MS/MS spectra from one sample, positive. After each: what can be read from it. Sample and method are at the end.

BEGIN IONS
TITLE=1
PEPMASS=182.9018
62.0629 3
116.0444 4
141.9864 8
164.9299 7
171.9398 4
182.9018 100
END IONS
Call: Likely inorganic or metal-containing ion. RT 18 s.

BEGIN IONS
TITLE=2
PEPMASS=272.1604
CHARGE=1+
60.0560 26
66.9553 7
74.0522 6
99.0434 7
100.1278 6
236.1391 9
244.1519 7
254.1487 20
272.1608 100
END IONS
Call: Neutral losses: H2O to 254.1487, 2 H2O to 236.1391. Fragments: 236.1391 C12H18N3O2+, 99.0434 C5H7O2+. The ion is C12H22N3O4+. RT 42 s.

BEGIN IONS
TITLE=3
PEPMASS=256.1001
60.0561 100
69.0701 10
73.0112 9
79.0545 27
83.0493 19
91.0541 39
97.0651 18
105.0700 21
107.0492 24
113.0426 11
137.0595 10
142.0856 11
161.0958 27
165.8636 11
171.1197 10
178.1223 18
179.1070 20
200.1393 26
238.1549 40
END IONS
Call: By mass alone: 107.0492 C7H7O+, 105.0700 C8H9+, 97.0651 C6H9O+, 91.0541 C7H7+, 83.0493 C5H7O+, 79.0545 C6H7+, 69.0701 C5H9+. Often a marker: 91.0541 (benzyl or tropylium); isomers are possible. No formula scored well. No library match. RT 41 s.

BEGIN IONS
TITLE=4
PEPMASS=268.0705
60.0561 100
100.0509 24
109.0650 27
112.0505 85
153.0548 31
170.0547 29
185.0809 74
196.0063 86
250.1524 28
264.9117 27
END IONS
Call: By mass alone: 112.0505 C4H6N3O+, 109.0650 C7H9O+, 100.0509 C3H6N3O+. No formula scored well. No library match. RT 130 s.

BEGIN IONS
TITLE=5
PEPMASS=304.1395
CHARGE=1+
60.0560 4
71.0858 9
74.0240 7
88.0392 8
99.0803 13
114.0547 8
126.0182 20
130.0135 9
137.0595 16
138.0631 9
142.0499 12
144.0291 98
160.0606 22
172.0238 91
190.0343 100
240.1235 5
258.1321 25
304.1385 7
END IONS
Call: Fragments: 190.0343 C6H8NO6+, 172.0238 C6H6NO5+, 160.0606 C6H10NO4+, 144.0291 C5H6NO4+, 137.0595 C8H9O2+, 126.0182 C5H4NO3+. Tentative composition C13H22NO7+. RT 122 s.

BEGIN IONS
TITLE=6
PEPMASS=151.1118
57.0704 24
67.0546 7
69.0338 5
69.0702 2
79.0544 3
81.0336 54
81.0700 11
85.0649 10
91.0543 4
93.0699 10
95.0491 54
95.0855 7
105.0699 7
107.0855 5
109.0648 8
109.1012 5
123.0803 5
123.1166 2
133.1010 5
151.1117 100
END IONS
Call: Neutral losses: H2O to 133.1010, C3H6 to 109.0648, C2H6O to 105.0699, C4H8 to 95.0491. Fragments: 95.0491 C6H7O+, 93.0699 C7H9+, 85.0649 C5H9O+, 81.0700 C6H9+, 81.0336 C5H5O+, 57.0704 C4H9+. Tentatively (5-pentylfuran-2-yl)methanol, CCCCCc1ccc(CO)o1 or a related isomer (C10H16O2, [M+H-H2O]+). RT 285 s.
Structure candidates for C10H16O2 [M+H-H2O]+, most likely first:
31% (5-pentylfuran-2-yl)methanol, CCCCCc1ccc(CO)o1
69% none of these

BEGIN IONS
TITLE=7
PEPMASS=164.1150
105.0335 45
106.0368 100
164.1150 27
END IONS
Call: The ion is C11H15O+. The selected precursor is its M+1 isotope peak. RT 258 s.

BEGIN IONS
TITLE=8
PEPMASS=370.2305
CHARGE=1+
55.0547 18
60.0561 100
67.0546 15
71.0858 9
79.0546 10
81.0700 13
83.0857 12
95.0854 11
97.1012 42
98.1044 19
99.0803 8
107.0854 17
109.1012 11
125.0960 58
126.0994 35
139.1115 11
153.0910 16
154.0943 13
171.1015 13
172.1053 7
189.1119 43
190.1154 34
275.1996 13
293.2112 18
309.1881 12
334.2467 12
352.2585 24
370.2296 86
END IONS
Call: Tentative composition C20H33O6+. The selected precursor is its M+1 isotope peak. RT 267 s.

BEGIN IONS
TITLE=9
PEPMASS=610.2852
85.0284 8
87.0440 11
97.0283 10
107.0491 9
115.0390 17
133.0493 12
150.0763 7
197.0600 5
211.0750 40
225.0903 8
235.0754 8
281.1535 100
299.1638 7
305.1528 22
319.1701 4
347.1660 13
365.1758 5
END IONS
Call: Main product ions: 305.1528 C21H21O2+, 281.1535 C19H21O2+, 211.0750 C14H11O2+. Tentatively Aceroside III, OCC1(O)COC(OCC2OC(OC3CCCCc4ccc(O)c(c4)Oc4ccc(cc4)CC3)C(O)C(O)C2O)C1O or a related isomer (C30H40O12, [M+NH4]+). RT 233 s.
Structure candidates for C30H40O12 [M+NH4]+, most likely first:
34% Aceroside III, OCC1(O)COC(OCC2OC(OC3CCCCc4ccc(O)c(c4)Oc4ccc(cc4)CC3)C(O)C(O)C2O)C1O
13% OCC1(O)COC(OCC2OC(OC3CCCCc4ccc(O)c(c4)Oc4cccc(c4)CC3)C(O)C(O)C2O)C1O
53% none of these

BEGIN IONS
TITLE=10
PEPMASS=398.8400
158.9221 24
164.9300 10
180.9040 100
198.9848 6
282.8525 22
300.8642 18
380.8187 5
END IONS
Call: Likely inorganic or metal-containing ion. RT 22 s.

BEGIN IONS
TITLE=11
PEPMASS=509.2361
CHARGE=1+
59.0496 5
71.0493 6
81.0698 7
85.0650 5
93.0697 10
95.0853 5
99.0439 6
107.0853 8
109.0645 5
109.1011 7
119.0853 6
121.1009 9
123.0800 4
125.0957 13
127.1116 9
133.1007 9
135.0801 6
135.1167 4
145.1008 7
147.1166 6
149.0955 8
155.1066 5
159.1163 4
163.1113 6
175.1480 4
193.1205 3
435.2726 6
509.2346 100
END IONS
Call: By mass alone: 133.1007 C10H13+, 127.1116 C8H15O+, 125.0957 C8H13O+, 121.1009 C9H13+, 109.1011 C8H13+, 107.0853 C8H11+, 93.0697 C7H9+, 81.0698 C6H9+. Candidate ion formulas, none certain: C24H38NaO10+ 0.19; C21H42KO11+ 0.14. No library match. RT 293 s.

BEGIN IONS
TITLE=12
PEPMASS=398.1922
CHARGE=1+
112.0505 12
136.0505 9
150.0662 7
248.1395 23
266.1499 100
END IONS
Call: Neutral losses: C5H8O4 to 266.1499. By mass alone: 112.0505 C4H6N3O+. Candidate ion formulas, none certain: C18H28N3O7+ 0.83. The first would be C18H27N3O7 as [M+H]+. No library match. RT 158 s.

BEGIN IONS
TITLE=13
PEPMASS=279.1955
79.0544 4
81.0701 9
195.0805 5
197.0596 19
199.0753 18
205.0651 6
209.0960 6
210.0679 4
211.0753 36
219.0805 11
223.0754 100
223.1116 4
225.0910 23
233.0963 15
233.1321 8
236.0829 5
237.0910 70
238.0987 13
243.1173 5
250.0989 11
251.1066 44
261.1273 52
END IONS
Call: The ion is C17H27O3+. Another ion of the same compound would help confirm this. Much of the strong signal is not assigned to this ion. RT 209 s.

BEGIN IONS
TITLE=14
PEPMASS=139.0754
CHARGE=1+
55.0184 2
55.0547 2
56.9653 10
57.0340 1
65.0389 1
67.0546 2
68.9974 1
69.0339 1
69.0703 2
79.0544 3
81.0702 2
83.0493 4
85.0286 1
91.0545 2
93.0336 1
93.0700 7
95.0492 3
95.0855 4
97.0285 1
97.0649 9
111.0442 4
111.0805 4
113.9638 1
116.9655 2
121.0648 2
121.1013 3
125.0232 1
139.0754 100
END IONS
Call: Neutral losses: CO to 111.0805, C2H4 to 111.0442, C2H2O to 97.0649, CH2O2 to 93.0700. Main product ions: 97.0649 C6H9O+, 93.0700 C7H9+. The ion is C8H11O2+. RT 151 s.

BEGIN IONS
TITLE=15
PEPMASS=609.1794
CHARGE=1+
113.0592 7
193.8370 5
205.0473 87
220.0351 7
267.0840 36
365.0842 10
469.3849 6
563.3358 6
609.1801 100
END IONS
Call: Fragments: 365.0842 C15H18NaO9+, 267.0840 C11H16NaO6+, 205.0473 C9H10NaO4+. Tentative composition C26H34NaO15+. RT 152 s.

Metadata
Source given for the study: environmental samples
Instrument: Q Exactive
This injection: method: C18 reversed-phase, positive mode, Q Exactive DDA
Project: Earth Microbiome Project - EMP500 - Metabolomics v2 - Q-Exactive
